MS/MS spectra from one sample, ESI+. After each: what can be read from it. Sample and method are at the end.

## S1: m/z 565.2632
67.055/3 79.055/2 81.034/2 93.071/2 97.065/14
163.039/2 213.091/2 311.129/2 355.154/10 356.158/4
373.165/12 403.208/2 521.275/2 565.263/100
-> Mass differences fit CO2 to 521.275. Low-mass fragments fit 97.065 C6H9O+, 93.071 C7H9+, 81.034 C5H5O+, 79.055 C6H7+. Collision energy 27.5.

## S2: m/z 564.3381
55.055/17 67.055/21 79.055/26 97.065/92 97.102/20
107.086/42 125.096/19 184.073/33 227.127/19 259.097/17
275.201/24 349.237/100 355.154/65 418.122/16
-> Low-mass fragments fit 125.096 C8H13O+, 107.086 C8H11+, 97.102 C7H13+, 97.065 C6H9O+, 79.055 C6H7+. Collision energy 27.5.

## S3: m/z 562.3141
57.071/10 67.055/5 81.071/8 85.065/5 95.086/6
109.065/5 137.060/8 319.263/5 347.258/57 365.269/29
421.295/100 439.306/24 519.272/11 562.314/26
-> Ranked ion formulas (unconfirmed): C27H49NO9P+ (score 0.53, explains 88%). The first would be C27H48NO9P as [M+H]+. Assuming C27H49NO9P+: main product ions: 519.272 C25H44O9P+, 439.306 C25H43O6+, 421.295 C25H41O5+, 365.269 C22H37O4+, 347.258 C22H35O3+, 137.060 C8H9O2+, 109.065 C7H9O+, 95.086 C7H11+, 85.065 C5H9O+, 81.071 C6H9+, 67.055 C5H7+, 57.071 C4H9+. Mass differences fit C2H8NO4P to 421.295. Collision energy 27.5.

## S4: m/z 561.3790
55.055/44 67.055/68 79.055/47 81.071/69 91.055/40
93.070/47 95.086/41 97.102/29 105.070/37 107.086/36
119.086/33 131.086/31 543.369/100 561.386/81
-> Mass differences fit H2O to 543.369. Low-mass fragments fit 131.086 C10H11+, 119.086 C9H11+, 107.086 C8H11+, 105.070 C8H9+, 97.102 C7H13+, 95.086 C7H11+, 93.070 C7H9+, 91.055 C7H7+, 81.071 C6H9+, 79.055 C6H7+. Commonly read as 91.055 (benzyl or tropylium), though other structures fit. Collision energy 27.5.

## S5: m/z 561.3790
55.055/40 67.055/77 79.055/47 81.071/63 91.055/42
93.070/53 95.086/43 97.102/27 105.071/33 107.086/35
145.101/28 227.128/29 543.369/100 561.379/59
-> Likely formula C33H52O7 ([M+H]+, ion C33H53O7+). Collision energy 27.5.
Annotated peaks: 561.379: precursor; 543.369: C33H51O6+ (H2O lost); 227.128: C12H19O4+; 145.101: C11H13+; 107.086: C8H11+; 105.071: C8H9+; 97.102: C7H13+; 95.086: C7H11+; 93.070: C7H9+; 91.055: C7H7+; 81.071: C6H9+; 79.055: C6H7+; 67.055: C5H7+; 55.055: C4H7+

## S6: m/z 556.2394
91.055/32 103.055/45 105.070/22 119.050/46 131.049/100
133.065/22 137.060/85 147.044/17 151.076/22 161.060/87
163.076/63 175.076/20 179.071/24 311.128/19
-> [M+NH4]+ of C26H34O12; a weak lead is COc1cc(C(OC2OC(CO)C(O)C(O)C2O)C(CO)Oc2ccc(C=CCO)cc2OC)ccc1O or something close to it. Collision energy 27.5.
Annotated peaks: 179.071: C10H11O3+; 175.076: C11H11O2+; 163.076: C10H11O2+; 161.060: C10H9O2+; 151.076: C9H11O2+; 147.044: C9H7O2+; 137.060: C8H9O2+; 133.065: C9H9O+; 131.049: C9H7O+; 119.050: C8H7O+; 105.070: C8H9+; 103.055: C8H7+; 91.055: C7H7+
Possible structures for C26H34O12 [M+NH4]+ (probability): Citrusin A, COc1cc(C=CCO)ccc1OC(CO)C(O)c1ccc(OC2OC(CO)C(O)C(O)C2O)c(OC)c1 (0.30); COc1ccc(C(OC2OC(CO)C(O)C(O)C2O)C(CO)Oc2ccc(C=CCO)cc2OC)cc1O (0.13); COc1cc(C(OC2OC(CO)C(O)C(O)C2O)C(CO)Oc2ccc(C=CCO)cc2OC)ccc1O (0.11); COc1cc(C(O)C(CO)Oc2ccc(C=CCOC3OC(CO)C(O)C(O)C3O)cc2OC)ccc1O (0.07); COc1cc(C(O)C(COC2OC(CO)C(O)C(O)C2O)Oc2ccc(C=CCO)cc2OC)ccc1O (0.07); not listed (0.32)

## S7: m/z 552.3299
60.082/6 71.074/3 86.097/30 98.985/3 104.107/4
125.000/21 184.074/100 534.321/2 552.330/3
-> Tentatively the lipid PC 18:1;O (C26H50NO9P, [M+H]+). Collision energy 27.5.
Annotated peaks: 552.330: precursor; 184.074: C5H15NO4P+; 125.000: C2H6O4P+; 104.107: C5H14NO+; 86.097: C5H12N+; 60.082: C3H10N+

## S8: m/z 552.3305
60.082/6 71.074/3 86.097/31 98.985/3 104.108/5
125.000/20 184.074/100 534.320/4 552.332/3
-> Tentatively the lipid LPC 18:2;O2 (C26H50NO9P, [M+H]+). Collision energy 27.5.
Annotated peaks: 552.332: precursor; 184.074: C5H15NO4P+; 125.000: C2H6O4P+; 104.108: C5H14NO+; 86.097: C5H12N+; 60.082: C3H10N+

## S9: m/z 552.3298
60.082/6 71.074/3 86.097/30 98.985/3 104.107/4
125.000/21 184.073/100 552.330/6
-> Tentatively the lipid PC 18:1;O (C26H50NO9P, [M+H]+). Collision energy 27.5.
Annotated peaks: 552.330: precursor; 184.073: C5H15NO4P+; 125.000: C2H6O4P+; 104.107: C5H14NO+; 86.097: C5H12N+; 60.082: C3H10N+

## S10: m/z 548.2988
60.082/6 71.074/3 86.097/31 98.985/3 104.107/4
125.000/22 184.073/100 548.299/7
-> Tentative composition C26H47NO9P+. This spectrum alone may not be enough to confirm it. Collision energy 27.5.
Annotated peaks: 548.299: precursor; 184.073: C5H15NO4P+; 125.000: C2H6O4P+; 86.097: C5H12N+; 60.082: C3H10N+

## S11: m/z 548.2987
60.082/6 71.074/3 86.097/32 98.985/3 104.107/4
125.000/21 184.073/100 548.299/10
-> Ranked ion formulas (unconfirmed): C26H47NO9P+ (score 0.81, explains 86%); C31H43NNaO6+ (score 0.12, explains 86%). The first would be C26H46NO9P as [M+H]+. Assuming C26H47NO9P+: assigned ions: 184.073 C5H15NO4P+, 125.000 C2H6O4P+, 104.107 C5H14NO+, 86.097 C5H12N+, 60.082 C3H10N+. Collision energy 27.5.

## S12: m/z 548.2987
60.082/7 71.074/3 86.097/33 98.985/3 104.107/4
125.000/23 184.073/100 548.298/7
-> Ranked ion formulas (unconfirmed): C26H47NO9P+ (score 0.82, explains 82%); C31H43NNaO6+ (score 0.13, explains 82%). The first would be C26H46NO9P as [M+H]+. Assuming C26H47NO9P+: assigned ions: 184.073 C5H15NO4P+, 125.000 C2H6O4P+, 104.107 C5H14NO+, 86.097 C5H12N+, 60.082 C3H10N+. Collision energy 27.5.

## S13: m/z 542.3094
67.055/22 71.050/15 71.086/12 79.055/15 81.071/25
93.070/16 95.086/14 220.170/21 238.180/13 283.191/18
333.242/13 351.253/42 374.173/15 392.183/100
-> Ranked ion formulas (unconfirmed): C29H45NNaO7+ (score 0.20, explains 82%). Low-mass fragments fit 95.086 C7H11+, 93.070 C7H9+, 81.071 C6H9+, 79.055 C6H7+. Collision energy 27.5.

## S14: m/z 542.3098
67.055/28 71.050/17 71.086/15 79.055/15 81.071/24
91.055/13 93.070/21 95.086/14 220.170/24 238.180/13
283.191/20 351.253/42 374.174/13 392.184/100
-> Low-mass fragments fit 95.086 C7H11+, 93.070 C7H9+, 91.055 C7H7+, 81.071 C6H9+, 79.055 C6H7+. Collision energy 27.5.

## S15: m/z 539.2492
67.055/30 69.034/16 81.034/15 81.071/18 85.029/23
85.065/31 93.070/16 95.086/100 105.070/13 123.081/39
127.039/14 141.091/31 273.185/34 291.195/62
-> Tentative composition C27H39O11+. Collision energy 27.5.
Annotated peaks: 291.195: C18H27O3+; 273.185: C18H25O2+; 141.091: C8H13O2+; 127.039: C6H7O3+; 123.081: C8H11O+; 105.070: C8H9+; 95.086: C7H11+; 93.070: C7H9+; 85.065: C5H9O+; 85.029: C4H5O2+; 81.071: C6H9+; 81.034: C5H5O+; 69.034: C4H5O+; 67.055: C5H7+

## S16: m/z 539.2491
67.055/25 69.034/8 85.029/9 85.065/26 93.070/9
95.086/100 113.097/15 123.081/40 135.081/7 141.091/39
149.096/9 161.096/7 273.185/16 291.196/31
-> Tentative composition C27H39O11+. Collision energy 27.5.
Annotated peaks: 291.196: C18H27O3+; 273.185: C18H25O2+; 161.096: C11H13O+; 149.096: C10H13O+; 141.091: C8H13O2+; 135.081: C9H11O+; 123.081: C8H11O+; 113.097: C7H13O+; 95.086: C7H11+; 93.070: C7H9+; 85.065: C5H9O+; 85.029: C4H5O2+; 69.034: C4H5O+; 67.055: C5H7+

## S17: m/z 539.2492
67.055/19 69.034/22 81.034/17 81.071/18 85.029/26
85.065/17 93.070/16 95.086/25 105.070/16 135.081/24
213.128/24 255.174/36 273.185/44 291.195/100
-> Likely formula C27H38O11 ([M+H]+, ion C27H39O11+). Collision energy 27.5.
Annotated peaks: 291.195: C18H27O3+; 273.185: C18H25O2+; 255.174: C18H23O+; 213.128: C15H17O+; 135.081: C9H11O+; 105.070: C8H9+; 95.086: C7H11+; 93.070: C7H9+; 85.065: C5H9O+; 85.029: C4H5O2+; 81.071: C6H9+; 81.034: C5H5O+; 69.034: C4H5O+; 67.055: C5H7+

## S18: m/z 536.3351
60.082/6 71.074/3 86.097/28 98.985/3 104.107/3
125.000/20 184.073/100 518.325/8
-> Likely formula C26H50NO8P ([M+H]+, ion C26H51NO8P+). Likely class: Glycerophospholipids. Collision energy 27.5.
Annotated peaks: 518.325: C26H49NO7P+ (H2O lost); 184.073: C5H15NO4P+; 125.000: C2H6O4P+; 86.097: C5H12N+; 60.082: C3H10N+

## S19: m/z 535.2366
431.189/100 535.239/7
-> Ranked ion formulas (unconfirmed): C22H40NaO13+ (score 0.66, explains 92%); C28H39O8S+ (score 0.33, explains 92%). The first would be C22H40O13 as [M+Na]+. Collision energy 27.5.

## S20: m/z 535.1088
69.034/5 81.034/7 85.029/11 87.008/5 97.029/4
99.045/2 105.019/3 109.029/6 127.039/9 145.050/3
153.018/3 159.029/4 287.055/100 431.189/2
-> [M+H]+ of C24H22O14; probably UNII-Y21Y84KXUM, O=C(O)CC(=O)OCC1OC(Oc2c(-c3ccc(O)cc3)oc3cc(O)cc(O)c3c2=O)C(O)C(O)C1O or a near isomer. Likely class: Flavonoids. Collision energy 27.5.
Annotated peaks: 287.055: C15H11O6+; 159.029: C6H7O5+; 127.039: C6H7O3+; 109.029: C6H5O2+; 87.008: C3H3O3+; 85.029: C4H5O2+; 81.034: C5H5O+; 69.034: C4H5O+
Possible structures for C24H22O14 [M+H]+ (probability): UNII-Y21Y84KXUM, O=C(O)CC(=O)OCC1OC(Oc2c(-c3ccc(O)cc3)oc3cc(O)cc(O)c3c2=O)C(O)C(O)C1O (0.75); not listed (0.25)

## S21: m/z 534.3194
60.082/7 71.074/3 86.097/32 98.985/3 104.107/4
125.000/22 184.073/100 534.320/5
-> Probably PC 18:2, C26H48NO8P, as [M+H]+. Collision energy 27.5.
Annotated peaks: 534.320: precursor; 184.073: C5H15NO4P+; 125.000: C2H6O4P+; 104.107: C5H14NO+; 86.097: C5H12N+; 60.082: C3H10N+

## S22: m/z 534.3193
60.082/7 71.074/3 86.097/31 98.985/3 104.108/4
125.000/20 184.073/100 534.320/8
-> Probably PC 18:2, C26H48NO8P, as [M+H]+. Collision energy 27.5.
Annotated peaks: 534.320: precursor; 184.073: C5H15NO4P+; 125.000: C2H6O4P+; 86.097: C5H12N+; 60.082: C3H10N+

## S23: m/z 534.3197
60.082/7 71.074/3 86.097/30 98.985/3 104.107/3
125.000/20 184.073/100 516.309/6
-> Probably PC 18:2, C26H48NO8P, as [M+H]+. Collision energy 27.5.
Annotated peaks: 516.309: C26H47NO7P+ (H2O lost); 184.073: C5H15NO4P+; 125.000: C2H6O4P+; 86.097: C5H12N+; 60.082: C3H10N+

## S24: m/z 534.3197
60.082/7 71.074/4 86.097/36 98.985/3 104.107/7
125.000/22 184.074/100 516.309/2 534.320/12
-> Probably PC 18:2, C26H48NO8P, as [M+H]+. Collision energy 27.5.
Annotated peaks: 534.320: precursor; 184.074: C5H15NO4P+; 125.000: C2H6O4P+; 104.107: C5H14NO+; 86.097: C5H12N+; 60.082: C3H10N+

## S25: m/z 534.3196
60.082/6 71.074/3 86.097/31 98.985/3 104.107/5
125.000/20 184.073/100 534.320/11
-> Probably PC 18:2, C26H48NO8P, as [M+H]+. Collision energy 27.5.
Annotated peaks: 534.320: precursor; 184.073: C5H15NO4P+; 125.000: C2H6O4P+; 104.107: C5H14NO+; 86.097: C5H12N+; 60.082: C3H10N+

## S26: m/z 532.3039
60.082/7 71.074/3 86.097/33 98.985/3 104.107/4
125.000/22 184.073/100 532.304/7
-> Tentatively the lipid PC 18:3 (C26H46NO8P, [M+H]+). Collision energy 27.5.
Annotated peaks: 532.304: precursor; 184.073: C5H15NO4P+; 125.000: C2H6O4P+; 86.097: C5H12N+; 60.082: C3H10N+

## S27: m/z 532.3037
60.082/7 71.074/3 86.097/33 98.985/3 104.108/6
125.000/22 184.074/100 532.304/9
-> Tentatively the lipid PC 18:3 (C26H46NO8P, [M+H]+). Collision energy 27.5.
Annotated peaks: 532.304: precursor; 184.074: C5H15NO4P+; 125.000: C2H6O4P+; 104.108: C5H14NO+; 86.097: C5H12N+; 60.082: C3H10N+

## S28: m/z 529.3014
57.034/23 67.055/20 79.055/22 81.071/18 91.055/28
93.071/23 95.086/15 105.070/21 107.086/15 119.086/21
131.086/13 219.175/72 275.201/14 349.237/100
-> Likely formula C27H44O10 ([M+H]+, ion C27H45O10+). Collision energy 27.5.
Annotated peaks: 349.237: C21H33O4+; 275.201: C18H27O2+; 219.175: C15H23O+; 131.086: C10H11+; 119.086: C9H11+; 107.086: C8H11+; 105.070: C8H9+; 95.086: C7H11+; 93.071: C7H9+; 91.055: C7H7+; 81.071: C6H9+; 79.055: C6H7+; 67.055: C5H7+; 57.034: C3H5O+

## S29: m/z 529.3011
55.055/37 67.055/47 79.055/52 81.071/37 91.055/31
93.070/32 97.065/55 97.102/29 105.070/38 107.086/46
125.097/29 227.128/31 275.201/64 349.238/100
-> Likely formula C27H44O10 ([M+H]+, ion C27H45O10+). Likely class: Fatty Acyls. Collision energy 27.5.
Annotated peaks: 349.238: C21H33O4+; 275.201: C18H27O2+; 227.128: C12H19O4+; 125.097: C8H13O+; 107.086: C8H11+; 105.070: C8H9+; 97.102: C7H13+; 97.065: C6H9O+; 93.070: C7H9+; 91.055: C7H7+; 81.071: C6H9+; 79.055: C6H7+; 67.055: C5H7+; 55.055: C4H7+

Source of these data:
Organism listed for the study: Calystegia hederacea
Mass spectrometer: Q Exactive
Dataset: Reference metabolome of Calystegia hederacea, several tissues, redundant spectra removed
